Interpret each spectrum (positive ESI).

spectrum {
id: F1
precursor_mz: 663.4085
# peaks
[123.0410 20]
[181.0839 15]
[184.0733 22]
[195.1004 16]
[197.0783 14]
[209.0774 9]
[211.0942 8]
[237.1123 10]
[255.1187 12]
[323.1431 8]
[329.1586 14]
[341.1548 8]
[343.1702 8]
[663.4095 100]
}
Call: Formula: undetermined. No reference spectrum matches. Observed at 580 s.

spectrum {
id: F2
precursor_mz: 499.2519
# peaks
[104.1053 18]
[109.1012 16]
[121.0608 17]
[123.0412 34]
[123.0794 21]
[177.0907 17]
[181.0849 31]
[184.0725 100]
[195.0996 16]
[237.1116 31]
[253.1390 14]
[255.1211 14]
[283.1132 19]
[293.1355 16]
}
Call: Small ions: 109.1012 C8H13+. Formula: undetermined. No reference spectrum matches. Observed at 438 s.

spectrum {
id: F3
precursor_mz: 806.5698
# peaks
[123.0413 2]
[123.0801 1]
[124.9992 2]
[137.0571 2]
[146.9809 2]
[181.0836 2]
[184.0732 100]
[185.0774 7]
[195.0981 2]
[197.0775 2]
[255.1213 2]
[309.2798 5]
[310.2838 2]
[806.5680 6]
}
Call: Ion C46H81NO8P+, likely [M+H]+ of C46H80NO8P; structure open. Likely class: Glycerophospholipids. This scan alone may not settle the call. Observed at 480 s.

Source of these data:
Organism listed for the study: Homo sapiens
Instrument: maXis
Sample: method: C18 RP-UHPLC, positive polarity, Bruker maXis Impact; extract: ethanol
Dataset: CIAO C18-LC-MS/MS Positive Polarity
